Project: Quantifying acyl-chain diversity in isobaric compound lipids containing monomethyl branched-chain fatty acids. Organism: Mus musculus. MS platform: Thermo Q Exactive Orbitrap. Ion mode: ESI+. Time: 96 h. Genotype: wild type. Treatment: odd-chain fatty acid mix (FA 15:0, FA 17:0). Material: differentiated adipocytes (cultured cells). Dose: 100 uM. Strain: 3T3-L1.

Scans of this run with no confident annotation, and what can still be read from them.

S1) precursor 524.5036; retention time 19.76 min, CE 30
(92.0085,4) | (95.0862,4) | (238.2537,9) | (238.7440,4) | (250.2533,100) = C17H32N+ | (252.2694,5) | (261.2578,4) | (264.2685,44) = C18H34N+ | (268.2643,14) | (282.2527,4) | (423.2211,4) | (423.6551,5) | (426.7117,4) | (492.2119,4)
-> Tentative composition C33H66NO3+. Another ion of the same compound would help confirm this.

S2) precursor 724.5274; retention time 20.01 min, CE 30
(67.0542,44) = C5H7+ | (69.0697,29) = C5H9+ | (79.0541,30) = C6H7+ | (81.0697,47) = C6H9+ | (91.0540,41) = C7H7+ | (93.0698,45) = C7H9+ | (95.0852,56) = C7H11+ | (107.0854,28) = C8H11+ | (119.0852,46) = C9H11+ | (121.1011,29) = C9H13+ | (203.1792,29) = C15H23+ | (266.2834,51) = C18H36N+ | (361.2716,100) | (364.2591,61) = C18H39NO4P+
-> The ion is C41H75NO7P+.

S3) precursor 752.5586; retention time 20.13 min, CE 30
(55.0542,10) = C4H7+ | (57.0335,34) = C3H5O+ | (57.0700,100) = C4H9+ | (69.0697,20) = C5H9+ | (71.0855,94) = C5H11+ | (83.0852,16) = C6H11+ | (85.1011,62) = C6H13+ | (88.1118,25) = C5H14N+ | (92.0058,9) | (92.0111,19) | (93.0699,8) = C7H9+ | (95.0853,13) = C7H11+ | (97.1007,21) = C7H13+ | (611.5372,34) = C41H71O3+
-> Likely the lipid PE O-38:5 (C43H78NO7P, [M+H]+).

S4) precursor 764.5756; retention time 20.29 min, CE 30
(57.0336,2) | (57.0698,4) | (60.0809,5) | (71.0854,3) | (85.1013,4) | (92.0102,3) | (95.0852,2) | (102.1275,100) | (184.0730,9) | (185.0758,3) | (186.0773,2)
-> Small ions: 102.1275 C6H16N+, 60.0809 C3H10N+.

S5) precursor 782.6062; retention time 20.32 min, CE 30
(81.0698,2) | (86.0964,13) = C5H12N+ | (92.0111,2) | (93.0695,2) | (95.0855,2) | (124.9994,3) | (146.9815,12) | (184.0729,100) = C5H15NO4P+ | (321.8616,2) | (577.5156,3) | (599.4990,5) | (741.6507,2)
-> Tentative composition C45H85NO7P+.

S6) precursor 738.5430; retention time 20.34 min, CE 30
(67.0541,40) = C5H7+ | (79.0542,37) = C6H7+ | (81.0697,43) = C6H9+ | (91.0543,43) = C7H7+ | (93.0697,40) = C7H9+ | (95.0853,45) = C7H11+ | (105.0698,31) = C8H9+ | (119.0852,41) = C9H11+ | (121.1008,35) = C9H13+ | (133.1009,32) = C10H13+ | (203.1797,29) = C15H23+ | (280.2996,55) = C19H38N+ | (361.2715,100) | (378.2756,65) = C19H41NO4P+
-> The ion is C42H77NO7P+.

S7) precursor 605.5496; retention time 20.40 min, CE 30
(57.0699,77) = C4H9+ | (69.0700,49) = C5H9+ | (71.0855,48) = C5H11+ | (81.0698,100) = C6H9+ | (83.0849,46) = C6H11+ | (92.0094,59) | (95.0854,58) = C7H11+ | (109.1010,74) = C8H13+ | (218.2544,57) | (276.6971,51) | (411.6570,50) | (605.5457,62) = C39H73O4+ precursor
-> Likely formula C39H74O5 ([M+H-H2O]+, ion C39H73O4+). Class: Glycerolipids.

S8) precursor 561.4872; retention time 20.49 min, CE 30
(55.0546,29) = C4H7+ | (67.0542,33) = C5H7+ | (69.0700,68) = C5H9+ | (81.0697,100) = C6H9+ | (83.0858,69) = C6H11+ | (92.0090,67) | (95.0860,81) = C7H11+ | (97.1013,40) = C7H13+ | (109.1010,39) = C8H13+ | (121.1006,45) = C9H13+ | (123.1172,28) = C9H15+ | (135.1173,64) = C10H15+ | (476.3846,27) = C30H52O4+• | (561.4883,84) = C36H65O4+ precursor
-> Tentative composition C36H65O4+.

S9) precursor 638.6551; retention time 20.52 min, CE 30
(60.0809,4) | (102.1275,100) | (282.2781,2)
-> Candidate ion formulas, none certain: C40H84N3O2+ (score 0.66, explains 93%). Assuming C40H84N3O2+: fragments: 102.1275 C6H16N+, 60.0809 C3H10N+.

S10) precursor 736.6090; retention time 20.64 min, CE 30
(67.0542,27) = C5H7+ | (69.0697,13) = C5H9+ | (74.0963,33) | (81.0699,13) = C6H9+ | (95.0853,30) = C7H11+ | (97.1009,19) = C7H13+ | (109.1006,52) = C8H13+ | (121.1010,22) = C9H13+ | (173.1172,16) = C9H17O3+ | (237.2213,16) = C16H29O+ | (380.3128,12) | (381.3189,17) | (465.3547,100) | (547.4692,29) = C35H63O4+
-> The ion is C44H82NO7+.

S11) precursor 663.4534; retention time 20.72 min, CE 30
(57.0700,17) = C4H9+ | (92.0115,13) | (117.8467,10) | (245.7879,11) | (383.1378,28) | (439.2036,43) = C26H32O4P+ | (478.8389,14) | (495.2650,100) = C30H40O4P+ | (517.9734,11) | (551.3262,44) = C34H48O4P+
-> Likely Tris(2,4-di-tert-butylphenyl)phosphate, CC(C)(C)c1ccc(OP(=O)(Oc2ccc(C(C)(C)C)cc2C(C)(C)C)Oc2ccc(C(C)(C)C)cc2C(C)(C)C)c(C(C)(C)C)c1 or a close isomer (C42H63O4P, [M+H]+).
Chance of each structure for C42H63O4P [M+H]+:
Tris(2,4-di-tert-butylphenyl)phosphate, CC(C)(C)c1ccc(OP(=O)(Oc2ccc(C(C)(C)C)cc2C(C)(C)C)Oc2ccc(C(C)(C)C)cc2C(C)(C)C)c(C(C)(C)C)c1 41%
tris(3,5-ditert-butylphenyl) phosphate, CC(C)(C)c1cc(OP(=O)(Oc2cc(C(C)(C)C)cc(C(C)(C)C)c2)Oc2cc(C(C)(C)C)cc(C(C)(C)C)c2)cc(C(C)(C)C)c1 3%
other 56%

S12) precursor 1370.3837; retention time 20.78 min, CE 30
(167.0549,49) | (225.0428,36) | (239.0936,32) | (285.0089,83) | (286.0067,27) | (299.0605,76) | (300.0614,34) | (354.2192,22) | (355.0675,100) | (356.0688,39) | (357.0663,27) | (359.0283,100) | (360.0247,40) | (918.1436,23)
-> Reads as siloxane background ion.

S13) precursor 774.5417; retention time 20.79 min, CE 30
(86.0964,3) | (120.9656,5) | (124.9996,2) | (164.0074,5) = C2H8NNaO4P+ | (184.0727,100) | (633.5186,2) | (731.4944,3)
-> Tentative composition C43H78NNaO7P+. Another ion of the same compound would help confirm this.

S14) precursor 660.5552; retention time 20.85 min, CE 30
(55.0544,24) = C4H7+ | (67.0541,27) = C5H7+ | (69.0700,27) = C5H9+ | (81.0698,53) = C6H9+ | (91.0543,23) = C7H7+ | (95.0854,41) = C7H11+ | (109.1009,26) = C8H13+ | (119.0854,21) = C9H11+ | (121.1011,29) = C9H13+ | (145.1012,25) = C11H13+ | (157.1004,22) = C12H13+ | (203.1790,35) = C15H23+ | (313.2741,32) = C19H37O3+ | (339.2872,100)
-> The ion is C41H74NO5+.

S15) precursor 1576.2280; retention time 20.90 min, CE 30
(146.7115,3) | (153.1936,3) | (172.3097,4) | (174.1067,4) | (176.3823,3) | (184.0733,100) = C5H15NO4P+ | (185.0766,5) | (198.6009,4) | (206.3098,4) | (261.6297,4) | (263.9940,4) | (897.2936,6)
-> Likely the lipid PC 36:1 (C44H86NO8P, [2M+H]+). Another ion of the same compound would help confirm this.

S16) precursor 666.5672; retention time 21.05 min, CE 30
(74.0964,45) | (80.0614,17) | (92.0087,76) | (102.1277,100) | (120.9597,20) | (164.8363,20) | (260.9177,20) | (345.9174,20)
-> Small ions: 102.1277 C6H16N+, 74.0964 C4H12N+.

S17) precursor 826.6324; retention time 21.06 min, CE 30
(60.0812,4) | (86.0962,9) = C5H12N+ | (92.0065,5) | (92.0112,6) | (142.0471,5) | (184.0728,100) = C5H15NO4P+ | (184.8226,5) | (237.0468,5) | (397.4517,5) | (421.4948,6) | (517.6613,5) | (632.0670,6) | (632.1756,5) | (723.9902,6)
-> Tentative composition C47H89NO8P+.

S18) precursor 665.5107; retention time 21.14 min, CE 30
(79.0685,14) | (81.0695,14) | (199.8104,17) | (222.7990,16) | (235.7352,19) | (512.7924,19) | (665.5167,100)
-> Reads as inorganic or metal-containing ion.

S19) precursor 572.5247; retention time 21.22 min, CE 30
(57.0700,39) = C4H9+ | (71.0855,26) = C5H11+ | (81.0701,16) = C6H9+ | (83.0853,11) = C6H11+ | (85.1011,21) = C6H13+ | (95.0852,24) = C7H11+ | (264.7096,10) | (299.2576,97) = C18H35O3+ | (313.2729,100) = C19H37O3+ | (458.3732,10) | (537.4908,54) | (544.4120,11) | (555.0211,11) | (563.6912,11)
-> Tentative composition C34H70NO5+.

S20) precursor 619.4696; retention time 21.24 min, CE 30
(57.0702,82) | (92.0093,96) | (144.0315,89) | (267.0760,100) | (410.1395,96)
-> The ion is C36H68KO5+. Another ion of the same compound would help confirm this.

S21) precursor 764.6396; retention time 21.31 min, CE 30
(60.0810,4) | (67.0541,9) = C5H7+ | (81.0698,8) = C6H9+ | (83.0851,4) | (92.0085,10) | (95.0856,6) = C7H11+ | (97.1009,5) = C7H13+ | (102.1274,100) | (109.1008,16) = C8H13+ | (262.2514,7) = C18H32N+ | (395.0029,4) | (465.3544,12) | (493.3877,9) = C30H53O5+ | (575.5026,5) = C37H67O4+
-> The ion is C46H86NO7+. A better scan would help confirm this.

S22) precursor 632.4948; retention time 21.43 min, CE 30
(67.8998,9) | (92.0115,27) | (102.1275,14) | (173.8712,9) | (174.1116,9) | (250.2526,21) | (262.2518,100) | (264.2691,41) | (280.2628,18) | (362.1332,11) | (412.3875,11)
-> Tentative composition C37H68NaO6+. What was isolated is the M+1 isotope of that ion.

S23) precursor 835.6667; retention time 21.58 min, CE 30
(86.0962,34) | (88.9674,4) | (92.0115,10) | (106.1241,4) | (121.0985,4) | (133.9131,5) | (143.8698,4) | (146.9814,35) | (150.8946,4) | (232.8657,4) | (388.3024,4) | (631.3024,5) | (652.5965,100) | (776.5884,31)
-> The ion is C47H93N2NaO6P+.

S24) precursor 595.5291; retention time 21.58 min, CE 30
(57.0702,52) = C4H9+ | (69.0700,51) = C5H9+ | (71.0854,35) = C5H11+ | (81.0698,38) = C6H9+ | (83.0857,48) = C6H11+ | (85.1013,36) = C6H13+ | (92.0067,26) | (92.0124,32) | (95.0857,73) = C7H11+ | (97.1010,29) = C7H13+ | (109.1015,24) = C8H13+ | (313.2740,93) = C19H37O3+ | (339.2868,100) | (577.5165,40) = C37H69O4+
-> The ion is C37H71O5+.

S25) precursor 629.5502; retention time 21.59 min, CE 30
(53.9919,45) | (57.0336,46) = C3H5O+ | (71.0855,69) = C5H11+ | (85.1010,100) = C6H13+ | (93.0698,65) = C7H9+ | (95.0851,65) = C7H11+ | (159.1184,78) | (313.2511,90) = C22H33O+ | (498.0881,86) | (526.9776,81) | (557.6127,70) | (629.5472,80) = C41H73O4+ precursor
-> Tentative composition C41H73O4+.

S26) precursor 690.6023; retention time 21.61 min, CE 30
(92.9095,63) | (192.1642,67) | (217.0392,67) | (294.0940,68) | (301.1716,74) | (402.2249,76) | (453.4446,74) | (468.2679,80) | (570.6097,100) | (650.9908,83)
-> Tentative composition C43H80NO5+. Another ion of the same compound would help confirm this. Much of the strong signal is not assigned to this ion.

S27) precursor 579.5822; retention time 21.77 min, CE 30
(92.0070,6) | (92.0113,8) | (176.9321,5) | (282.2797,7) | (295.3122,20) | (296.2942,88) = C19H38NO+ | (309.3243,23) | (310.3091,100) = C20H40NO+ | (313.3196,17) = C19H41N2O+ | (327.3375,17) | (341.7700,5) | (355.0730,5) | (433.0074,6) | (552.7241,5)
-> Likely N-[2-(heptadecanoylamino)ethyl]octadecanamide, CCCCCCCCCCCCCCCCCC(=O)NCCNC(=O)CCCCCCCCCCCCCCCC or a close isomer (C37H74N2O2, [M+H]+).
Chance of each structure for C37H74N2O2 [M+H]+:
N-[2-(heptadecanoylamino)ethyl]octadecanamide, CCCCCCCCCCCCCCCCCC(=O)NCCNC(=O)CCCCCCCCCCCCCCCC 73%
other 27%

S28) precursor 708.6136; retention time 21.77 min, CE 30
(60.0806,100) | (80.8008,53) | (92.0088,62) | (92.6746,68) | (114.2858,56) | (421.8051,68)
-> Tentative composition C43H82NO6+. Much of the strong signal is not assigned to this ion.

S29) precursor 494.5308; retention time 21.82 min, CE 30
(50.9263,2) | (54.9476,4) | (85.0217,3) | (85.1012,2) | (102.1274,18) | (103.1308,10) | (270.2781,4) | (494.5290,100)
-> Small ions: 102.1274 C6H16N+, 85.1012 C6H13+.
